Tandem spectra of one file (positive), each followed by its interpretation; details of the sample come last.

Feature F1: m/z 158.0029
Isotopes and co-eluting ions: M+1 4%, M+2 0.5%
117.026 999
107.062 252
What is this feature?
Likely inorganic or metal-containing ion. This scan alone may not settle the call. Retention 3.8 min. Energy setting: 35.

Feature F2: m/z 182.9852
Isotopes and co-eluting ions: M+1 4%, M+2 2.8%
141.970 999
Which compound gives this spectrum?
Likely inorganic or metal-containing ion. This scan alone may not settle the call. Retention 3.8 min. Energy setting: 35.

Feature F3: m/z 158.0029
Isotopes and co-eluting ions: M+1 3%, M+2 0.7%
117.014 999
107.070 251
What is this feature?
Likely inorganic or metal-containing ion. This scan alone may not settle the call. Retention 3.8 min. Energy setting: 35.

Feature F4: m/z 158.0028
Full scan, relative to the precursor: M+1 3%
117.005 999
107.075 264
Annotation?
Likely inorganic or metal-containing ion. This scan alone may not settle the call. Retention 3.8 min. Energy setting: 35.

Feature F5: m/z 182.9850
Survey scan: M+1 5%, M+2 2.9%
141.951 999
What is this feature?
Likely inorganic or metal-containing ion. This scan alone may not settle the call. Retention 4.1 min. Energy setting: 35.

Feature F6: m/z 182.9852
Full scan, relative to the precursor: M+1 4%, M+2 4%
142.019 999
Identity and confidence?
Likely inorganic or metal-containing ion. This scan alone may not settle the call. Retention 4.1 min. Energy setting: 35.

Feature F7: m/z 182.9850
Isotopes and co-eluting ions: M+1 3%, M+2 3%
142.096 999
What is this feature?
Likely inorganic or metal-containing ion. This scan alone may not settle the call. Retention 4.2 min. Energy setting: 35.

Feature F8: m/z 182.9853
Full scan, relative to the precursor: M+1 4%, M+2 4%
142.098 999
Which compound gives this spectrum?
Likely inorganic or metal-containing ion. This scan alone may not settle the call. Retention 4.2 min. Energy setting: 35.

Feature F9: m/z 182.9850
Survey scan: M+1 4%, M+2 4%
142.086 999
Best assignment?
Likely inorganic or metal-containing ion. This scan alone may not settle the call. Retention 4.2 min. Energy setting: 35.

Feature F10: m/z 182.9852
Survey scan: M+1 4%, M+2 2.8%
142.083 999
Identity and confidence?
Likely inorganic or metal-containing ion. This scan alone may not settle the call. Retention 4.3 min. Energy setting: 35.

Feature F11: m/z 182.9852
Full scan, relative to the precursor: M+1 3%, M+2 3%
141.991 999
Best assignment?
Likely inorganic or metal-containing ion. This scan alone may not settle the call. Retention 4.3 min. Energy setting: 35.

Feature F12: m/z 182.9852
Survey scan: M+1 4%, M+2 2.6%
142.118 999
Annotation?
Likely inorganic or metal-containing ion. This scan alone may not settle the call. Retention 4.3 min. Energy setting: 35.

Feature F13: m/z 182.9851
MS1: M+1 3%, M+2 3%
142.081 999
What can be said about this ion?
Likely inorganic or metal-containing ion. This scan alone may not settle the call. Retention 4.4 min. Energy setting: 35.

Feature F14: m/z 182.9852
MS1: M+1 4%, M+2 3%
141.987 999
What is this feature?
Likely inorganic or metal-containing ion. This scan alone may not settle the call. Retention 4.4 min. Energy setting: 35.

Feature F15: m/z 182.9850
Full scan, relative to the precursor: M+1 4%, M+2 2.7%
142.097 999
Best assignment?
Likely inorganic or metal-containing ion. This scan alone may not settle the call. Retention 4.4 min. Energy setting: 35.

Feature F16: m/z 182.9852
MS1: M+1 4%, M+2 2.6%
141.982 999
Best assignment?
Likely inorganic or metal-containing ion. Retention 4.5 min. Energy setting: 35.

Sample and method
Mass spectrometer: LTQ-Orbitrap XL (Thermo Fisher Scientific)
Sample metadata: blank injection
Study: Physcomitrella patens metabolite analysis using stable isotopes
